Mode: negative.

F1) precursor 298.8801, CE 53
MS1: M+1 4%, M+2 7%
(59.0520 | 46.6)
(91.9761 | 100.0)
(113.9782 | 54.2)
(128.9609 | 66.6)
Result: Reads as inorganic or metal-containing ion. Estimated probability 0.65. RT = 10.8 min

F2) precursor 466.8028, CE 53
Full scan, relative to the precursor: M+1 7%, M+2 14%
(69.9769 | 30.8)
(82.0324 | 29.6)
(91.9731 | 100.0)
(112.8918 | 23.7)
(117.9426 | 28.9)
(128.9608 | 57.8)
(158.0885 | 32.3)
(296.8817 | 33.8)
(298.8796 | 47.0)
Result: Reads as inorganic or metal-containing ion. Estimated probability 0.80. RT = 10.8 min

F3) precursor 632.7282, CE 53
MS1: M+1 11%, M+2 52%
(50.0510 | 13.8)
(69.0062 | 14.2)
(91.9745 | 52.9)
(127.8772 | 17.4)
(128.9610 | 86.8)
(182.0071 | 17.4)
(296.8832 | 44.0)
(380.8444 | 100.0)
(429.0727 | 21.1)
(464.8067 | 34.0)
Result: Reads as inorganic or metal-containing ion. Estimated probability 0.80. RT = 10.8 min

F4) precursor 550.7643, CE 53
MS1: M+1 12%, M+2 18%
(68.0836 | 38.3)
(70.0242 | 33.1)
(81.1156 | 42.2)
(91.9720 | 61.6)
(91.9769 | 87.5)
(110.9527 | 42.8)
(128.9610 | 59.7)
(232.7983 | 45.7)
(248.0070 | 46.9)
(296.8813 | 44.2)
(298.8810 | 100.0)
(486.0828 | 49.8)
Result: Reads as inorganic or metal-containing ion. Estimated probability 0.65. RT = 10.8 min

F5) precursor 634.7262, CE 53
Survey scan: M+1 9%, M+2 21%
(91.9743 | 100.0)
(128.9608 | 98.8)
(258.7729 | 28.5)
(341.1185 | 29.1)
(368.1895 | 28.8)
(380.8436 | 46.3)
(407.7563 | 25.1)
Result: Reads as inorganic or metal-containing ion. Estimated probability 0.65. RT = 10.8 min

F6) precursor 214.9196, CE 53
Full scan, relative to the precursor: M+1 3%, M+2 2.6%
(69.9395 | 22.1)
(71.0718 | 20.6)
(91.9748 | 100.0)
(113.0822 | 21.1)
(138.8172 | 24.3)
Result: Reads as inorganic or metal-containing ion. Estimated probability 0.65. RT = 10.8 min

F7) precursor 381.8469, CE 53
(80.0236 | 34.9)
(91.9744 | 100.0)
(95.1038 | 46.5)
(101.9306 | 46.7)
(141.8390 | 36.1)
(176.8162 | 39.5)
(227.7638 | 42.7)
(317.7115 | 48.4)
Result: Reads as inorganic or metal-containing ion. Estimated probability 0.65. RT = 10.8 min

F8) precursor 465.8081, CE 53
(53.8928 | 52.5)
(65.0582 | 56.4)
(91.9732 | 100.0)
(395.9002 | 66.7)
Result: Reads as inorganic or metal-containing ion. Estimated probability 0.65. RT = 10.9 min

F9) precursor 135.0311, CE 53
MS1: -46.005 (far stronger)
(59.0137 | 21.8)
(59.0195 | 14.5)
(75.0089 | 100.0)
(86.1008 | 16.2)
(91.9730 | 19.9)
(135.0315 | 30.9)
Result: No annotation. RT = 10.9 min

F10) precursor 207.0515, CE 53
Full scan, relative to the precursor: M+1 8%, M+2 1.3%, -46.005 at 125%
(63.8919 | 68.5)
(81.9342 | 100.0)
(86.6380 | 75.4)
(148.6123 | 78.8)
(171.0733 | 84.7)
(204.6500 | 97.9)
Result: Tentative composition C7H11O7-. A better scan would help confirm this. Much of the strong signal is not assigned to this ion. RT = 10.9 min

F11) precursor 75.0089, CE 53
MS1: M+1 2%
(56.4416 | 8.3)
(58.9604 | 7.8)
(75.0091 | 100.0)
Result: Ion formula C2H3O3-; adduct and structure open. A better scan would help confirm this. RT = 10.9 min

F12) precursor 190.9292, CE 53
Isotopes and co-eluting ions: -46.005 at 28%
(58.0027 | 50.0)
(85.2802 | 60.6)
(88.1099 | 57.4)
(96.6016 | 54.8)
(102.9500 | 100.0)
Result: Reads as inorganic or metal-containing ion. A better scan would help confirm this. Estimated probability 0.78. RT = 11.0 min

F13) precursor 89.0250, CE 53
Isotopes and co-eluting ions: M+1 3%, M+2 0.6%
(71.0140 | 2.8) "C3H3O2- (H2O lost)"
(72.9933 | 0.7) "C2HO3- (CH4 lost)"
(87.0094 | 1.9)
(89.0251 | 100.0) "precursor"
Result: C3H5O3-; most likely C3H6O3 as [M-H]-. No structure assigned. Estimated probability 0.84. RT = 11.0 min.
Ranked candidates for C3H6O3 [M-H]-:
Lactic acid, CC(O)C(=O)O (0.17)
1,1-dihydroxypropan-2-one, CC(=O)C(O)O (0.08)
Dihydroxyacetone, O=C(CO)CO (0.06)
prop-2-ene-1,1,2-triol, C=C(O)C(O)O (0.05)
3,3-dihydroxypropanal, O=CCC(O)O (0.04)
not listed (0.60)

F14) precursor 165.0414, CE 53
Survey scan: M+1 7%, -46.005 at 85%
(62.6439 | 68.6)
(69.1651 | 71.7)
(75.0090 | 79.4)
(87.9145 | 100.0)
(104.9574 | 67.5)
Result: Tentative composition C6H5N4O2-. Much of the strong signal is not assigned to this ion. RT = 11.0 min

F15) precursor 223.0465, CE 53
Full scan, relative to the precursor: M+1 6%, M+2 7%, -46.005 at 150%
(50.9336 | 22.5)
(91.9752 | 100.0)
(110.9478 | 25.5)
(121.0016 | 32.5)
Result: Reads as inorganic or metal-containing ion. Estimated probability 0.65. RT = 11.0 min

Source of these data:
Organism: Rattus norvegicus
MS platform: Thermo Q Exactive Orbitrap
Treatment: vehicle (saline)
Time: 3 weeks treatment
Material: serum
Health: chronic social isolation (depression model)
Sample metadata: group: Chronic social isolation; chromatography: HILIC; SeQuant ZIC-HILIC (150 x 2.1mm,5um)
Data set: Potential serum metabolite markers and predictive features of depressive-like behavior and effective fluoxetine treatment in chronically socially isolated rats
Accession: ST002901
